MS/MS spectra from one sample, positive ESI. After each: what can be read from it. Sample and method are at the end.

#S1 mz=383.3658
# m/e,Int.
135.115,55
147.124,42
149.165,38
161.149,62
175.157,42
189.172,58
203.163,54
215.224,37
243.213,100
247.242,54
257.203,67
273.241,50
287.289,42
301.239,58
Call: The ion is C28H47+. A better scan would help confirm this. Some main peaks are unassigned, so the spectrum may be mixed. Retention 1735 s.

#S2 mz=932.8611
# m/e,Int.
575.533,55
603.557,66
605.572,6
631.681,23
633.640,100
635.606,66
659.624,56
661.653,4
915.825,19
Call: Tentative composition C59H114NO6+. Retention 1783 s.

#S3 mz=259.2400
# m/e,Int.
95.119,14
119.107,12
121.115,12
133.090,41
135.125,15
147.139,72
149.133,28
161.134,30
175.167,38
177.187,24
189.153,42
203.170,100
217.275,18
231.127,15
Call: The ion is C19H31+. A better scan would help confirm this. Some main peaks are unassigned, so the spectrum may be mixed. Retention 1771 s.

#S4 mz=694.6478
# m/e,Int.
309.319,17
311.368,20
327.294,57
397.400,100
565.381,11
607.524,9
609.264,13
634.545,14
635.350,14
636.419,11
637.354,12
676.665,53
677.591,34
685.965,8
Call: Tentative composition C47H84NO2+. A better scan would help confirm this. Retention 1756 s.

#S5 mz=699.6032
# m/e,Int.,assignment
147.117,4,C11H15+
161.132,5,C12H17+
303.229,100,C18H32NaO2+
304.232,7,
397.382,13,C29H49+
699.603,96,C47H80NaO2+ (precursor)
Call: Likely SE 29:1/18:2, CCCCCC=CCC=CCCCCCCCC(=O)OC1CCC2(C)C(=CCC3C2CCC2(C)C(C(C)CCC(CC)C(C)C)CCC32)C1 or a close isomer (C47H80O2, [M+Na]+). Retention 1752 s.
Structure candidates for C47H80O2 [M+Na]+, most likely first: SE 29:1/18:2, CCCCCC=CCC=CCCCCCCCC(=O)OC1CCC2(C)C(=CCC3C2CCC2(C)C(C(C)CCC(CC)C(C)C)CCC32)C1 (0.79) | something else (0.21)

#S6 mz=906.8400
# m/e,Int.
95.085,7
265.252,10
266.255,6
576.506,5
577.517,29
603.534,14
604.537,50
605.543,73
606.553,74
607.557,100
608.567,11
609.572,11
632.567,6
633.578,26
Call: Tentative composition C57H110NO6+. What was isolated is the M+2 isotope of that ion. Retention 1740 s.

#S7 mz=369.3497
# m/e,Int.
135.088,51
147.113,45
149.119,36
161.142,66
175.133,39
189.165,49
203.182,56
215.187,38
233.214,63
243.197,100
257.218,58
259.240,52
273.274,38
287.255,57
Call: Tentative composition C27H45+. A better scan would help confirm this. Some main peaks are unassigned, so the spectrum may be mixed. Retention 1768 s.

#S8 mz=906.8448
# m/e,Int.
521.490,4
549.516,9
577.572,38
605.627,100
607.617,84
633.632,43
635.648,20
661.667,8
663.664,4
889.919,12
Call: Tentative composition C57H112NO6+. A better scan would help confirm this. Retention 1788 s.

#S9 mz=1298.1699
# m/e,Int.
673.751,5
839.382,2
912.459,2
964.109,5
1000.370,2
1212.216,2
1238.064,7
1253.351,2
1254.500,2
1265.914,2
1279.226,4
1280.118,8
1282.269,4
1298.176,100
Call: Tentative composition C90H153O4+. Another ion of the same compound would help confirm this. Retention 1776 s.

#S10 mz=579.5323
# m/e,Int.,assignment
95.085,32,C7H11+
97.101,14,C7H13+
109.101,24,C8H13+
111.116,7,C8H15+
123.117,15,C9H15+
125.132,2,C9H17+
135.117,2,C10H15+
137.132,8,C10H17+
151.148,3,C11H19+
165.163,2,C12H21+
221.226,2,C16H29+
239.237,12,C16H31O+
267.268,6,C18H35O+
579.533,100,C37H71O4+ (precursor)
Call: Tentative composition C37H71O4+. Retention 1735 s.

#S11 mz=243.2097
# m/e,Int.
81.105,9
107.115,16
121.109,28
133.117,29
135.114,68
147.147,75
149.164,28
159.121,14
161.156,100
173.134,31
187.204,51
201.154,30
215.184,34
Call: The ion is C18H27+. A better scan would help confirm this. Some main peaks are unassigned, so the spectrum may be mixed. Retention 1766 s.

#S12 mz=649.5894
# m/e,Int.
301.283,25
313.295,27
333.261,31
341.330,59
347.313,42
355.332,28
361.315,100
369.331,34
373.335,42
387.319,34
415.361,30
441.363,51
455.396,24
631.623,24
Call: Tentative composition C45H77O2+. A better scan would help confirm this. Some main peaks are unassigned, so the spectrum may be mixed. Retention 1722 s.

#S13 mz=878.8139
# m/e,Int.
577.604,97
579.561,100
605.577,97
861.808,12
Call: Tentative composition C55H108NO6+. A better scan would help confirm this. Retention 1739 s.

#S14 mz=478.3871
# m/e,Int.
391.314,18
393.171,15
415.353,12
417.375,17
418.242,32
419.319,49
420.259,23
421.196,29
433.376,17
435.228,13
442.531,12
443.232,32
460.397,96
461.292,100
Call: Tentative composition C29H52NO4+. Retention 1803 s.

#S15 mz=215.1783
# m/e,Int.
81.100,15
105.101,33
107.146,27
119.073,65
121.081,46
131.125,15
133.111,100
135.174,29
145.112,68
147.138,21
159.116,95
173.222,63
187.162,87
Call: Losses from the precursor: C4H8 to 159.116. By mass alone: 159.116 C12H15+. No formula scored well. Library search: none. Retention 1720 s.

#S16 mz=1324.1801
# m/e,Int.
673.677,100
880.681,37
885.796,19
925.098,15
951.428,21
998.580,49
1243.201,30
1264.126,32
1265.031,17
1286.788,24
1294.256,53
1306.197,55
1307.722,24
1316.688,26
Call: Tentative composition C90H156NaO4+. Another ion of the same compound would help confirm this. Retention 1766 s.

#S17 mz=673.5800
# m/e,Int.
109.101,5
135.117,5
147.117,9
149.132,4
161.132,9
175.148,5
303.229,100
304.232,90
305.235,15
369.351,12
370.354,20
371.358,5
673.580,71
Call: By mass alone: 161.132 C12H17+, 147.117 C11H15+, 135.117 C10H15+. No formula scored well. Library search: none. Retention 1715 s.

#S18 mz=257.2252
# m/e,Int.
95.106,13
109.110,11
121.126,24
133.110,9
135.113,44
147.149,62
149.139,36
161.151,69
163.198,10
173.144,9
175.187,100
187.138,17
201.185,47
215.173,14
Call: The ion is C19H29+. A better scan would help confirm this. Some main peaks are unassigned, so the spectrum may be mixed. Retention 1718 s.

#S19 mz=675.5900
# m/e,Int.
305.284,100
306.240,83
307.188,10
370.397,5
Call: Candidate ion formulas, none certain: C43H79O5+ 0.74. If right, neutral C43H78O5, [M+H]+. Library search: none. Retention 1771 s.

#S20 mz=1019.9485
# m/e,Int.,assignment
95.085,10,C7H11+
109.101,11,C8H13+
121.101,6,C9H13+
123.117,8,C9H15+
135.117,14,C10H15+
147.117,15,C11H15+
149.132,10,C11H17+
161.132,15,C12H17+
175.148,9,C13H19+
369.351,43,C27H45+
689.620,7,C48H81O2+
697.664,6,C51H85+
737.694,12,C54H89+
1019.948,100,C72H123O2+ (precursor)
Call: Likely formula C72H122O2 ([M+H]+, ion C72H123O2+). A better scan would help confirm this. Retention 1765 s.
Structure candidates for C72H122O2 [M+H]+, most likely first: CC(C)CCCC(C)C1CCC2C3CC=C4CC(CCCCCCCCC=CCCCCCCCC(=O)OC5CCC6(C)C(=CCC7C6CCC6(C)C(C(C)CCCC(C)C)CCC76)C5)CCC4(C)C3CCC12C (0.25) | something else (0.75)

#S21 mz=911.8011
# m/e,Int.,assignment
577.518,5,C37H69O4+
599.500,5,C37H68NaO4+
605.549,13,C39H73O4+
606.553,5,
607.565,10,C39H75O4+
608.569,3,
627.531,14,C39H72NaO4+
628.535,5,
629.547,9,
630.551,3,
633.580,5,C41H77O4+
655.563,5,C41H76NaO4+
656.566,2,
911.803,100,C57H108NaO6+ (precursor)
Call: Likely formula C57H108O6 ([M+Na]+, ion C57H108NaO6+). Retention 1777 s.

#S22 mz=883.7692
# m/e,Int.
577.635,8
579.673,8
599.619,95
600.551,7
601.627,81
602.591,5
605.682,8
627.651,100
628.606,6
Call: The ion is C55H104NaO6+. A better scan would help confirm this. Retention 1733 s.

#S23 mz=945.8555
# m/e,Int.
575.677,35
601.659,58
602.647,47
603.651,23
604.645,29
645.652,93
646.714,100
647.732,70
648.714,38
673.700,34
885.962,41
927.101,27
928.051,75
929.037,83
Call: Tentative composition C59H113N2O6+. Another ion of the same compound would help confirm this. Retention 1731 s.

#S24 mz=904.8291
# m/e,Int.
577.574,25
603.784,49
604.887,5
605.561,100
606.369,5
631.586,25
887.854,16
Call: Tentative composition C57H110NO6+. Retention 1728 s.

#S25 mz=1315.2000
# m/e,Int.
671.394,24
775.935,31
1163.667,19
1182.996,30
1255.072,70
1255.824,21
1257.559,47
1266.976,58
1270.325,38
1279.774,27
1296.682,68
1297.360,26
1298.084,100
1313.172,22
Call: Tentative composition C90H156NO4+. Another ion of the same compound would help confirm this. Retention 1726 s.

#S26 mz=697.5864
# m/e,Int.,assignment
329.245,100,C20H34NaO2+
330.248,12,
369.351,11,C27H45+
697.588,89,C47H78NaO2+ (precursor)
Call: Likely formula C47H78O2 ([M+Na]+, ion C47H78NaO2+). Class: Steroids and steroid derivatives. Retention 1725 s.

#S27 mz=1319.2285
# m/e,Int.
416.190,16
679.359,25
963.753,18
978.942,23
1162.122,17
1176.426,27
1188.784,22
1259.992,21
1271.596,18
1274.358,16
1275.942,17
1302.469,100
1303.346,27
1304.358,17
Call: The ion is C90H160NO4+. Another ion of the same compound would help confirm this. Some main peaks are unassigned, so the spectrum may be mixed. Retention 1764 s.

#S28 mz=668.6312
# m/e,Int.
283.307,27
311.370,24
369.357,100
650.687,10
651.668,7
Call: The ion is C45H82NO2+. Retention 1763 s.

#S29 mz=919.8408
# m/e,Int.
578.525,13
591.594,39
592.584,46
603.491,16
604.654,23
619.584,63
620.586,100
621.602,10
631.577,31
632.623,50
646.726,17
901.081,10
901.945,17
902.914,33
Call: Tentative composition C57H111N2O6+. Another ion of the same compound would help confirm this. Retention 1738 s.

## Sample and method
Source: Homo sapiens
MS platform: LTQ Velos ETD
Method: LC-MS/MS lipidomics positive mode
Clinical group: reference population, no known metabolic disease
Material: blood plasma
Title: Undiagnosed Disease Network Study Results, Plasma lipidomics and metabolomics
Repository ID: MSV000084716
